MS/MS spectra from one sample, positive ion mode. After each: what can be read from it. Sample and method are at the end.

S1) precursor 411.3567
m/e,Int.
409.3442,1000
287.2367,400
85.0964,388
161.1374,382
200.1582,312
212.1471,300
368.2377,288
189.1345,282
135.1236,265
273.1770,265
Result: Ion formula probably C29H47O+. This scan alone may not settle the call. RT 559 s.

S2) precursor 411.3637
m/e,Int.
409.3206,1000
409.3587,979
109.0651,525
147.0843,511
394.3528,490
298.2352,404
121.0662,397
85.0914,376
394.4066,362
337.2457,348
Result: Ion formula probably C29H47O+. This scan alone may not settle the call. RT 561 s.

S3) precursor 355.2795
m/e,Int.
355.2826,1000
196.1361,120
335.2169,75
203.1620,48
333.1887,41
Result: Ion formula probably C21H39O4+. This scan alone may not settle the call. RT 568 s.

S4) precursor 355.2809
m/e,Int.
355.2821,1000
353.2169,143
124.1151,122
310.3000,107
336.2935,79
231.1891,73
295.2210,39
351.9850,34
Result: Ion formula probably C21H39O4+. This scan alone may not settle the call. RT 569 s.

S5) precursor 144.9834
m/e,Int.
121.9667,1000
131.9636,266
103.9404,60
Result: Ion formula probably C5H2N2NaS+. This scan alone may not settle the call. Some main peaks are unassigned, so the spectrum may be mixed. RT 571 s.

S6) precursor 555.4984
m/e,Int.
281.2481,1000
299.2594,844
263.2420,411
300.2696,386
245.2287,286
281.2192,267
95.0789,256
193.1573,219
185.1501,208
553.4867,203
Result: Fragments: 299.2594 C18H35O3+, 281.2481 C18H33O2+, 245.2287 C18H29+. Ion formula probably C34H67O5+. Some main peaks are unassigned, so the spectrum may be mixed. RT 573 s.

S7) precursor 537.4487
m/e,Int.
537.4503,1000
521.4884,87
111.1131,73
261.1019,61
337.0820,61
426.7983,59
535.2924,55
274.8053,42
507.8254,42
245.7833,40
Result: Ion formula probably C33H61O5+. Another ion of the same compound would help confirm this. RT 580 s.

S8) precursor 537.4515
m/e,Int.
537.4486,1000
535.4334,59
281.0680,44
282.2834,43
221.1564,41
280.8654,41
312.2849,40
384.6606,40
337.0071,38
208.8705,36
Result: Ion formula probably C33H61O5+. Another ion of the same compound would help confirm this. RT 580 s.

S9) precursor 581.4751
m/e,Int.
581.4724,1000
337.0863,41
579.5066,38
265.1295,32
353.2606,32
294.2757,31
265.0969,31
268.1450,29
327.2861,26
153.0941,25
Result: Formula: undetermined. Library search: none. RT 587 s.

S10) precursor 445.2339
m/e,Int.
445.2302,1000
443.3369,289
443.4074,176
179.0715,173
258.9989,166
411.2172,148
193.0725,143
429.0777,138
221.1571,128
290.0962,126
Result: Ion formula probably C20H39NaO7P+. This scan alone may not settle the call. Some main peaks are unassigned, so the spectrum may be mixed. RT 587 s.

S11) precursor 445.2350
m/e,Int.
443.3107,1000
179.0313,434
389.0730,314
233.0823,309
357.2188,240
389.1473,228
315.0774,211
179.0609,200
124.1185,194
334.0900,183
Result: Ion formula probably C20H39NaO7P+. This scan alone may not settle the call. RT 589 s.

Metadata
Species: Homo sapiens
Acquired on: maXis
Preparation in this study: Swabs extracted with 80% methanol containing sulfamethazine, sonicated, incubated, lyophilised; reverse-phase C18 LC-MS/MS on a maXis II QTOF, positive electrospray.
This injection: method: reverse phase C18, positive ESI, maXis II; material: skin swab; extract: 80% methanol; clinical group: deceased; treatment: decomposition of donor body outdoors
Dataset: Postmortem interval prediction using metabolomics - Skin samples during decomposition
